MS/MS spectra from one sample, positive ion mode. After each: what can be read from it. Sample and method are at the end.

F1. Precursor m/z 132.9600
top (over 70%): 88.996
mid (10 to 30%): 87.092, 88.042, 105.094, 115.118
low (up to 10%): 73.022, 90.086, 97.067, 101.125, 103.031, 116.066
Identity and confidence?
Likely inorganic or metal-containing ion. A better scan would help confirm this. (p = 0.78). Observed at 335 s.

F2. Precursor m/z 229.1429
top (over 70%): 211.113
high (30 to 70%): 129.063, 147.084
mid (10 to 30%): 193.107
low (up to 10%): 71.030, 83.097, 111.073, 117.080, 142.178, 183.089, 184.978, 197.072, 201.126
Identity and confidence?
Best ion formula, uncertain: C12H21O4+. A better scan would help confirm this. Much of the strong signal is not assigned to this ion. Observed at 366 s.

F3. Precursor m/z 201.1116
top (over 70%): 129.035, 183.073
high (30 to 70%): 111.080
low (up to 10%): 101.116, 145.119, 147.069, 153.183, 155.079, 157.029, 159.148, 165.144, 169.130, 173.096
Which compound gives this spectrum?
Best ion formula, uncertain: C10H17O4+. A better scan would help confirm this. Much of the strong signal is not assigned to this ion. Observed at 366 s.

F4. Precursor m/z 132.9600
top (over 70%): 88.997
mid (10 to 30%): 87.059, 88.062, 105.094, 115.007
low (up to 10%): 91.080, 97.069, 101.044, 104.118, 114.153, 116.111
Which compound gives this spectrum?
Likely inorganic or metal-containing ion. A better scan would help confirm this. (p = 0.78). Observed at 373 s.

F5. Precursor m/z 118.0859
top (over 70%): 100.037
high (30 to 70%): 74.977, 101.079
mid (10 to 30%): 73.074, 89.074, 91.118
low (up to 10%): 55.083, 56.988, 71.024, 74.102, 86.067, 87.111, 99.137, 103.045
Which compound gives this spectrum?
Best ion formula, uncertain: C5H12NO2+. A better scan would help confirm this. Much of the strong signal is not assigned to this ion. Observed at 378 s.

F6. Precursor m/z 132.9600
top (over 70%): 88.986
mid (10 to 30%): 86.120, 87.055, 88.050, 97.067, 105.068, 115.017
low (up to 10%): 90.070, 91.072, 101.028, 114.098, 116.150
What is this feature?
Likely inorganic or metal-containing ion. A better scan would help confirm this. (p = 0.78). Observed at 398 s.

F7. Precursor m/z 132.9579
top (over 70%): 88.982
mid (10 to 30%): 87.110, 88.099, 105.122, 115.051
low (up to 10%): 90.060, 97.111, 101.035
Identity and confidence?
Likely inorganic or metal-containing ion. A better scan would help confirm this. (p = 0.75). Observed at 404 s.

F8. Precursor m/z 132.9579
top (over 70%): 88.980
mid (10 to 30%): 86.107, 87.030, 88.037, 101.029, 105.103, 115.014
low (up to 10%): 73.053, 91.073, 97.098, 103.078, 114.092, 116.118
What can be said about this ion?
Likely inorganic or metal-containing ion. A better scan would help confirm this. (p = 0.71). Observed at 443 s.

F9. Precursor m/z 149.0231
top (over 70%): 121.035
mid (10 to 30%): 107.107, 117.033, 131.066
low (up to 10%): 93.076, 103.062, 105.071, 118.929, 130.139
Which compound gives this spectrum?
Best ion formula, uncertain: C8H5O3+. A better scan would help confirm this. Much of the strong signal is not assigned to this ion. Observed at 465 s.

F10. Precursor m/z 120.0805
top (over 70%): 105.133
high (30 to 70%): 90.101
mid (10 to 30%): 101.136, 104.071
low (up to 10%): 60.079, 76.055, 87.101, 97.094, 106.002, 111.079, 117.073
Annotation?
Best ion formula, uncertain: C8H10N+. A better scan would help confirm this. Much of the strong signal is not assigned to this ion. Observed at 467 s.

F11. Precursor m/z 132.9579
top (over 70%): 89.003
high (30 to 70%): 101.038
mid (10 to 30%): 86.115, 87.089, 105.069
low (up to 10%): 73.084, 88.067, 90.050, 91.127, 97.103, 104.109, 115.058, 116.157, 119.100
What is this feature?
Likely inorganic or metal-containing ion. A better scan would help confirm this. (p = 0.76). Observed at 477 s.

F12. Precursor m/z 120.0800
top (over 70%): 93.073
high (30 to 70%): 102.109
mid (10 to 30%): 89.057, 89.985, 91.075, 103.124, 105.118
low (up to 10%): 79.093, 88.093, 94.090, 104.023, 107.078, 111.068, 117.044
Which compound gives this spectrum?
Best ion formula, uncertain: C8H10N+. A better scan would help confirm this. Much of the strong signal is not assigned to this ion. Observed at 492 s.

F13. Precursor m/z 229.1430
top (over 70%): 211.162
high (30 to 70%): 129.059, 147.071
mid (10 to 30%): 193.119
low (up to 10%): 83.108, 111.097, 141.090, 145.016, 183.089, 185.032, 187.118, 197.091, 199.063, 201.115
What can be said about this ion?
Composition C12H21O4+; not identified further. A better scan would help confirm this. Much of the strong signal is not assigned to this ion. Observed at 494 s.

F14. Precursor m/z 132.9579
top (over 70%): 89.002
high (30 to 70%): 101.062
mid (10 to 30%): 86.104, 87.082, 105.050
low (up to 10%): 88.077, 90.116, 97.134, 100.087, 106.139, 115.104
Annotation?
Likely inorganic or metal-containing ion. A better scan would help confirm this. (p = 0.58). Observed at 506 s.

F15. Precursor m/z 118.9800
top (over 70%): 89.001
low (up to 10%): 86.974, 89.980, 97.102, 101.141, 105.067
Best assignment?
Likely inorganic or metal-containing ion. A better scan would help confirm this. (p = 0.78). Observed at 507 s.

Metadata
Organism: Homo sapiens
MS platform: LTQ Orbitrap Velos (Thermo Scientific)
Preparation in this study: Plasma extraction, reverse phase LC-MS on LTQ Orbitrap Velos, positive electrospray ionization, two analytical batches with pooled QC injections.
Material: maternal plasma
Study: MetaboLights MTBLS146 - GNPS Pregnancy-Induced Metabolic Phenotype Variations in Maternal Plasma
